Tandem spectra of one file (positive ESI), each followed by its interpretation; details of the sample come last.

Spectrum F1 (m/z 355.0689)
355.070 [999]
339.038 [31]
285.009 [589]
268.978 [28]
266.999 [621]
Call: Reads as siloxane background ion. Elutes at 834 s.

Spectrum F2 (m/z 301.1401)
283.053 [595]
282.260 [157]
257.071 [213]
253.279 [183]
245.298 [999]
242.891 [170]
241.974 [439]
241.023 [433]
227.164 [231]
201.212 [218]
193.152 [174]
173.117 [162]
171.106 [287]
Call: Ion formula probably C16H22NaO4+. A better scan would help confirm this. Elutes at 904 s.

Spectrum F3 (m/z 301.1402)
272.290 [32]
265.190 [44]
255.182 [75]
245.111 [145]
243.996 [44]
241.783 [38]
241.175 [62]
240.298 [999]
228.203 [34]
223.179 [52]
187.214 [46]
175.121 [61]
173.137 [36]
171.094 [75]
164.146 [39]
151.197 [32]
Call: Ion formula probably C16H22NaO4+. A better scan would help confirm this. Elutes at 872 s.

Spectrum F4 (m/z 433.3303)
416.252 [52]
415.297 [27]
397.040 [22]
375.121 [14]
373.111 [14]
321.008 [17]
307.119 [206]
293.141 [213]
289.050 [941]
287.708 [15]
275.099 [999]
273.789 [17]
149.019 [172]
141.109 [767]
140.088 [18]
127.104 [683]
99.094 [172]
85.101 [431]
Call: Ion formula probably C27H45O4+. A better scan would help confirm this. Some main peaks are unassigned, so the spectrum may be mixed. Elutes at 881 s.

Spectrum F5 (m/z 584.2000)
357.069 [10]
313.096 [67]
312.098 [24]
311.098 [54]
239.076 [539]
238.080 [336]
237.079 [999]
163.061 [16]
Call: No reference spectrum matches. Formula candidates: C26H34NO14+ 0.25. Elutes at 869 s.

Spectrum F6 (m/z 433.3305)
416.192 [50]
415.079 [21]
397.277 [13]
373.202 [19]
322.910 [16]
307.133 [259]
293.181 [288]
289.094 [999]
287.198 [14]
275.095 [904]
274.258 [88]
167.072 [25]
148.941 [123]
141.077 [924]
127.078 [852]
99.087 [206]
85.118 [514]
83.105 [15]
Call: Ion formula probably C27H45O4+. A better scan would help confirm this. Some main peaks are unassigned, so the spectrum may be mixed. Elutes at 868 s.

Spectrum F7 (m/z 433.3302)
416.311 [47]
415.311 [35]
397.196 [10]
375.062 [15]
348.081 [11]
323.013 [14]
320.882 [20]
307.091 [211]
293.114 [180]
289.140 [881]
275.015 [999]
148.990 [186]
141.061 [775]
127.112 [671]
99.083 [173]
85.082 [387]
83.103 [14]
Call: Ion formula probably C27H45O4+. A better scan would help confirm this. Some main peaks are unassigned, so the spectrum may be mixed. Elutes at 890 s.

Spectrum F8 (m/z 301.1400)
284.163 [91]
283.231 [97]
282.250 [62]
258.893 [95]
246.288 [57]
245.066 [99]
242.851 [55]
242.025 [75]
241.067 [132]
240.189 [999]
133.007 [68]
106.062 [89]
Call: The ion is C16H22NaO4+. Another ion of the same compound would help confirm this. Elutes at 890 s.

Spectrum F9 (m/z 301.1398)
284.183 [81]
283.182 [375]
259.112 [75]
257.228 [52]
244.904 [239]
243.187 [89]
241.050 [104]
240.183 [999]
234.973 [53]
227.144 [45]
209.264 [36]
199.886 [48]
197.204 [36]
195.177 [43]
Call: The ion is C16H22NaO4+. Another ion of the same compound would help confirm this. Elutes at 842 s.

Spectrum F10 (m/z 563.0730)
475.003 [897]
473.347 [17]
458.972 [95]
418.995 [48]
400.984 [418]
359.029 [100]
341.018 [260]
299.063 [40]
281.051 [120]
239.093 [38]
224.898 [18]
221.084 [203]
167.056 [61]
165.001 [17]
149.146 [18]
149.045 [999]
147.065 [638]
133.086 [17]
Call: Reads as siloxane background ion. Elutes at 853 s.

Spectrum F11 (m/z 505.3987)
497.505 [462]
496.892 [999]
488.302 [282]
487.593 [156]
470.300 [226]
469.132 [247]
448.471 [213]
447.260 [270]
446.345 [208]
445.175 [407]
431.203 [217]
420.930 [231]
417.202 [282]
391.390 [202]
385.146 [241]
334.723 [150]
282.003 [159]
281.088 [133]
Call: Ion formula probably C30H53N2O4+. A better scan would help confirm this. Some main peaks are unassigned, so the spectrum may be mixed. Elutes at 920 s.

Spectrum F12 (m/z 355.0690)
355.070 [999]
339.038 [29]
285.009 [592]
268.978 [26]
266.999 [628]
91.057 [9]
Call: Reads as siloxane background ion. Elutes at 914 s.

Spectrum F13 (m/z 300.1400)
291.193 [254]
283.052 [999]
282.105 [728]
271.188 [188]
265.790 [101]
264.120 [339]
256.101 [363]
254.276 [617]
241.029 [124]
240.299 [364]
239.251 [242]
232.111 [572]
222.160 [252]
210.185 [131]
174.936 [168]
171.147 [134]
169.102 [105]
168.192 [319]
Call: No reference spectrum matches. Formula: undetermined. Mass differences fit 2 H2O to 264.120. By mass alone: 169.102 C13H13+. Elutes at 848 s.

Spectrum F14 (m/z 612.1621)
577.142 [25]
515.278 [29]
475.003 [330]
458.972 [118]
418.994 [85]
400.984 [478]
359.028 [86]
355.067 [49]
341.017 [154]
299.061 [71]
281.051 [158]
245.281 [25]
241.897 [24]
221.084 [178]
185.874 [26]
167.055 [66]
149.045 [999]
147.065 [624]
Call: Reads as siloxane background ion. Elutes at 848 s.

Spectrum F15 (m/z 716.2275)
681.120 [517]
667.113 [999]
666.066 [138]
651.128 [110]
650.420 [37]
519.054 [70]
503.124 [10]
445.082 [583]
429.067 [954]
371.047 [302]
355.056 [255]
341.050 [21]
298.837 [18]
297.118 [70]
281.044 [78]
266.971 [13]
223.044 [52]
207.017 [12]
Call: Reads as siloxane background ion. A better scan would help confirm this. Elutes at 911 s.

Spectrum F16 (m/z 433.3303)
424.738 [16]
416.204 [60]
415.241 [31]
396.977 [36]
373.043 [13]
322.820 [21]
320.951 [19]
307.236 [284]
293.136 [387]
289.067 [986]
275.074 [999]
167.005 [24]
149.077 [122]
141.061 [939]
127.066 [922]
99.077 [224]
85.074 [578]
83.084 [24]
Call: Ion formula probably C27H45O4+. A better scan would help confirm this. Some main peaks are unassigned, so the spectrum may be mixed. Elutes at 857 s.

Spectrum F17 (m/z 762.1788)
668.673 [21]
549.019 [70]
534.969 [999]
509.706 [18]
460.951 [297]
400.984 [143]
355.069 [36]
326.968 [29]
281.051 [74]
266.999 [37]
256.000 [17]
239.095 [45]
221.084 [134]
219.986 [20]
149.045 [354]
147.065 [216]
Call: Reads as siloxane background ion. A better scan would help confirm this. Elutes at 891 s.

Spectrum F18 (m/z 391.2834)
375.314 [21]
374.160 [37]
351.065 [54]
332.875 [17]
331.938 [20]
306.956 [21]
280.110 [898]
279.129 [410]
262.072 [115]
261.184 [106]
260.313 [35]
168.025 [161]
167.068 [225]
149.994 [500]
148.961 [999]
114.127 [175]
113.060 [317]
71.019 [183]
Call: The ion is C24H39O4+. A better scan would help confirm this. Some main peaks are unassigned, so the spectrum may be mixed. Elutes at 898 s.

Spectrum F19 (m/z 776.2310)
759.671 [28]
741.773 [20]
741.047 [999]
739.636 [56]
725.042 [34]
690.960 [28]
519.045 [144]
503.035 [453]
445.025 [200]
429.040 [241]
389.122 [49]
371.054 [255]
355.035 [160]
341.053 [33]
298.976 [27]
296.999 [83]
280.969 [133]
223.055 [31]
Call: Reads as siloxane background ion. A better scan would help confirm this. Elutes at 828 s.

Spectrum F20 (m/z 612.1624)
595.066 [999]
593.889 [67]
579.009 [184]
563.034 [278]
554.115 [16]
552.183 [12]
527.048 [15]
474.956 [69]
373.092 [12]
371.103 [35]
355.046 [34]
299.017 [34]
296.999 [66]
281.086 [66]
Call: Reads as siloxane background ion. A better scan would help confirm this. Elutes at 861 s.

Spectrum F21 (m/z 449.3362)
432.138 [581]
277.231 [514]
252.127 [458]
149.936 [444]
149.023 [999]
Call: Ion formula probably C26H45N2O4+. A better scan would help confirm this. Elutes at 824 s.

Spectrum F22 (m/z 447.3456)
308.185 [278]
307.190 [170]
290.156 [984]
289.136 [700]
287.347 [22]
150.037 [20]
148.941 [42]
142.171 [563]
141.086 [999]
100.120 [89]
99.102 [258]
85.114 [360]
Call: Ion formula probably C28H47O4+. A better scan would help confirm this. Some main peaks are unassigned, so the spectrum may be mixed. Elutes at 929 s.

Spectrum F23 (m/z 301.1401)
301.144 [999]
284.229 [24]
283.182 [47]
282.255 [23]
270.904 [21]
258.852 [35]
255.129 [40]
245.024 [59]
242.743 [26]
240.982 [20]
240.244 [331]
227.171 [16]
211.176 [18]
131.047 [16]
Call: Ion formula probably C16H22NaO4+. A better scan would help confirm this. Elutes at 881 s.

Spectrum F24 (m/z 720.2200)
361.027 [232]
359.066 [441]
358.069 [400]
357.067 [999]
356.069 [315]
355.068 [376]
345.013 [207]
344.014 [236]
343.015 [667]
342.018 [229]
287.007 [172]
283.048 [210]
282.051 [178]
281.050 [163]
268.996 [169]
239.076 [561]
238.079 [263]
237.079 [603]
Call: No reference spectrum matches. Formula candidates: C26H42NO22+ 0.35. Elutes at 912 s.

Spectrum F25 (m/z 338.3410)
338.342 [999] = C22H44NO+ (precursor)
321.315 [384] = C22H41O+ (loss of NH3)
303.305 [377] = C22H39+ (loss of H2O + NH3)
170.154 [63] = C10H20NO+ (loss of C12H24)
163.148 [88] = C12H19+ (loss of C10H25NO)
156.138 [70] = C9H18NO+ (loss of C13H26)
149.133 [131] = C11H17+ (loss of C11H27NO)
142.123 [84] = C8H16NO+ (loss of C14H28)
135.117 [135] = C10H15+
128.107 [110] = C7H14NO+
123.117 [72] = C9H15+
121.101 [86] = C9H13+
114.091 [117] = C6H12NO+
111.117 [126] = C8H15+
109.101 [98] = C8H13+
100.076 [67] = C5H10NO+
97.101 [171] = C7H13+
95.085 [107] = C7H11+
Call: A weak lead: FA 22:1 amide, C22H43NO, [M+H]+. Elutes at 830 s.

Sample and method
Acquired on: LTQ Velos ETD
Sample: run type: blank; method: lipidomics LC-MS/MS positive mode
Data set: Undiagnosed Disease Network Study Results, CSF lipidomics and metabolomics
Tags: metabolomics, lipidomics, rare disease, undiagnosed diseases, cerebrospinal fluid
